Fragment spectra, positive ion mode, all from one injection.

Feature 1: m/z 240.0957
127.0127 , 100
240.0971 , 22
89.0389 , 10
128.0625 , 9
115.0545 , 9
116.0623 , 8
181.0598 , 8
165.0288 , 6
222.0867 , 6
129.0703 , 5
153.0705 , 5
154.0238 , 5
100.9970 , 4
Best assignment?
The ion is C13H17ClNO+. What was isolated is the M+2 isotope of that ion. Eluted at 16.8 min. CE 53.

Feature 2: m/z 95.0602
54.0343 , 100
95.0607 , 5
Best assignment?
The ion is C5H7N2+. May be an in-source fragment. Eluted at 17.0 min. CE 53.
Peaks: m/z 95.0607 precursor | m/z 54.0343 C3H4N+ loss of C2H3N

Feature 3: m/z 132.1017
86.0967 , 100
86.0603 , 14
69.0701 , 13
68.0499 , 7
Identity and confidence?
Ion C6H14NO2+, likely [M+H]+ of C6H13NO2; structure open. Likely class: Carboxylic acids and derivatives. Eluted at 16.7 min. CE 53.
Peaks: m/z 86.0967 C5H12N+ loss of CH2O2 | m/z 86.0603 C4H8NO+ loss of C2H6O | m/z 69.0701 C5H9+ loss of CH5NO2 | m/z 68.0499 C4H6N+ loss of C2H8O2
Structure candidates for C6H13NO2 [M+H]+, most likely first: Norleucine, CCCCC(N)C(=O)O 0.10 | Leucine, CC(C)CC(N)C(=O)O 0.03 | Isoleucine, CCC(C)C(N)C(=O)O 0.03 | something else 0.84

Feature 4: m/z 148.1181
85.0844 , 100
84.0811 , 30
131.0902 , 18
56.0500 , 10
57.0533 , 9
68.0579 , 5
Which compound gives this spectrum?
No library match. No formula scored well. Eluted at 16.9 min. CE 53.

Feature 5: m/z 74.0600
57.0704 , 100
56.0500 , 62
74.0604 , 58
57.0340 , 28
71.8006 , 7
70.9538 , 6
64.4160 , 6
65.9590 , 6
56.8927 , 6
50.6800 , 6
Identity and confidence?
The ion is C3H8NO+. This scan alone may not settle the call. The spectrum may be mixed. Eluted at 16.7 min. CE 53.

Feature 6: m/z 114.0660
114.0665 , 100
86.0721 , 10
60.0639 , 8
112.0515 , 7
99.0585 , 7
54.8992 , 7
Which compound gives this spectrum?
Ion C4H8N3O+, likely [M+H]+ of C4H7N3O; structure open. Eluted at 16.7 min. CE 53.

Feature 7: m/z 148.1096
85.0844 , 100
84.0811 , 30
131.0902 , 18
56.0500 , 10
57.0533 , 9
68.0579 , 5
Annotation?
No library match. No formula scored well. The spectrum may be mixed. Eluted at 16.8 min. CE 53.

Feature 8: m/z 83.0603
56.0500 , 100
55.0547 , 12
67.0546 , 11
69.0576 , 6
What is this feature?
The ion is C4H7N2+. This scan alone may not settle the call. Eluted at 17.0 min. CE 53.
Peaks: m/z 56.0500 C3H6N+ loss of HCN

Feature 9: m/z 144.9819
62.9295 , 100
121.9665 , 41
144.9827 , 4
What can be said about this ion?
Reads as inorganic or metal-containing ion. This scan alone may not settle the call. Eluted at 16.8 min. CE 53.

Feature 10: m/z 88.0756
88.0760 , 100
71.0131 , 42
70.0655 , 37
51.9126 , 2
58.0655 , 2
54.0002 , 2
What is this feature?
The ion is C4H10NO+. May be an in-source fragment. Eluted at 16.9 min. CE 53.

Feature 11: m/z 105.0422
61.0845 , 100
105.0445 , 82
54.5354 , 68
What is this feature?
The ion is C4H6N2Na+. Another ion of the same compound would help confirm this. Eluted at 16.8 min. CE 53.

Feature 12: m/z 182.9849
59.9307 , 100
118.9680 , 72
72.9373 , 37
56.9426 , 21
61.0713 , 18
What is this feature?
Reads as inorganic or metal-containing ion. Eluted at 16.9 min. CE 53.

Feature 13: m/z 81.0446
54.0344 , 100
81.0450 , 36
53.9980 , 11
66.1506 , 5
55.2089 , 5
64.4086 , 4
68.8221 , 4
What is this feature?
Ion C4H5N2+, likely [M+H]+ of C4H4N2; structure open. Eluted at 16.9 min. CE 53.
Peaks: m/z 81.0450 precursor | m/z 54.0344 C3H4N+ loss of HCN
Structure candidates for C4H4N2 [M+H]+, most likely first: Pyrimidine, c1cncnc1 0.29 | Pyridazine, c1ccnnc1 0.07 | Pyrazine, c1cnccn1 0.07 | something else 0.57

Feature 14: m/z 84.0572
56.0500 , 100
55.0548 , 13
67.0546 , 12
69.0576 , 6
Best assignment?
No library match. No formula scored well. The spectrum may be mixed. Eluted at 17.0 min. CE 53.

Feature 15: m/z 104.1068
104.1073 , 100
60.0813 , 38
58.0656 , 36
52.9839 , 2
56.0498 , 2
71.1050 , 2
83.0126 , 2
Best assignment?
Tentatively Choline, C[N+](C)(C)CCO (C5H14NO, [M]+). Likely class: Organonitrogen compounds. Eluted at 16.7 min. CE 53.
Peaks: m/z 104.1073 precursor | m/z 60.0813 C3H10N+ loss of C2H4O | m/z 58.0656 C3H8N+ loss of C2H6O | m/z 56.0498 C3H6N+ loss of C2H8O
Structure candidates for C5H14NO [M]+, most likely first: Choline, C[N+](C)(C)CCO 0.58 | something else 0.42

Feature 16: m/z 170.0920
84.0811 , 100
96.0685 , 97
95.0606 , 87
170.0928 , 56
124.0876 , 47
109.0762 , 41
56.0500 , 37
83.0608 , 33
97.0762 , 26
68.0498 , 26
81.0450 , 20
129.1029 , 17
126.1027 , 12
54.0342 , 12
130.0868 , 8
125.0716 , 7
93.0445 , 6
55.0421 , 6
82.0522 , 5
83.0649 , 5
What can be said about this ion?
Tentatively 3-methylhistidine, Cn1cncc1CC(N)C(=O)O (C7H11N3O2, [M+H]+). Likely class: Carboxylic acids and derivatives. Eluted at 16.9 min. CE 53.
Peaks: m/z 170.0928 precursor | m/z 130.0868 C6H12NO2+ loss of CN2 | m/z 126.1027 C6H12N3+ loss of CO2 | m/z 125.0716 C6H9N2O+ loss of CH3NO | m/z 124.0876 C6H10N3+ loss of CH2O2 | m/z 109.0762 C6H9N2+ loss of CH3NO2 | m/z 97.0762 C5H9N2+ loss of C2H3NO2 | m/z 95.0606 C5H7N2+ loss of C2H5NO2 | m/z 93.0445 C5H5N2+ loss of C2H7NO2 | m/z 84.0811 C5H10N+ loss of C2H2N2O2 | m/z 83.0608 C4H7N2+ loss of C3H5NO2 | m/z 81.0450 C4H5N2+ loss of C3H7NO2 | m/z 68.0498 C4H6N+ | m/z 56.0500 C3H6N+ | m/z 54.0342 C3H4N+
Structure candidates for C7H11N3O2 [M+H]+, most likely first: 3-methylhistidine, Cn1cncc1CC(N)C(=O)O 0.69 | 1-Methyl-L-histidine, Cn1cnc(CC(N)C(=O)O)c1 0.19 | something else 0.12

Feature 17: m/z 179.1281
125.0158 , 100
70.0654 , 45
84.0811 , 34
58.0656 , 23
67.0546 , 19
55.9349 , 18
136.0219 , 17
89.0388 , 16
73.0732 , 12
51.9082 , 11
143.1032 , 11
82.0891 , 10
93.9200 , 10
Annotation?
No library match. No formula scored well. Eluted at 16.7 min. CE 53.

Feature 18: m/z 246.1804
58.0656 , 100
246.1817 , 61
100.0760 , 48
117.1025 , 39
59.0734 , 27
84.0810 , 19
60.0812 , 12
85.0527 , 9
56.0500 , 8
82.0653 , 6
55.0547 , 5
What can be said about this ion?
Tentatively C[N+](C)(C)CC(=O)NCCCCC(N)C(=O)O (C11H24N3O3, [M]+). Likely class: Carboxylic acids and derivatives. Eluted at 17.0 min. CE 53.
Peaks: m/z 246.1817 precursor | m/z 117.1025 C5H13N2O+ | m/z 100.0760 C5H10NO+ | m/z 84.0810 C5H10N+ | m/z 82.0653 C5H8N+ | m/z 60.0812 C3H10N+ | m/z 58.0656 C3H8N+ | m/z 56.0500 C3H6N+ | m/z 55.0547 C4H7+
Structure candidates for C11H24N3O3 [M]+, most likely first: C[N+](C)(C)CC(=O)NCCCCC(N)C(=O)O 0.62 | C[N+](C)(C)CC(=O)NC(CCCCN)C(=O)O (in silico) 0.05 | something else 0.33

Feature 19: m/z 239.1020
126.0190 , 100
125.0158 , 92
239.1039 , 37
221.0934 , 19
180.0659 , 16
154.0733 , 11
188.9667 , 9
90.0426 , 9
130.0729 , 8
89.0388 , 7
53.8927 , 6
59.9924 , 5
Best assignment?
The ion is C13H17ClNO+. What was isolated is the M+1 isotope of that ion. Eluted at 16.9 min. CE 53.

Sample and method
Sample origin: Rattus norvegicus
MS platform: Thermo Q Exactive Orbitrap
Preparation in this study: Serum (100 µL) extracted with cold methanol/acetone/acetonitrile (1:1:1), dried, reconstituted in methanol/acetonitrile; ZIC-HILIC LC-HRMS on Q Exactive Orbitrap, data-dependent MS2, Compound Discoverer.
Sample metadata: material: serum; health: chronic social isolation (depression model); time: 3 weeks treatment; treatment: vehicle (saline); chromatography: HILIC; SeQuant ZIC-HILIC (150 x 2.1mm,5um)
Study: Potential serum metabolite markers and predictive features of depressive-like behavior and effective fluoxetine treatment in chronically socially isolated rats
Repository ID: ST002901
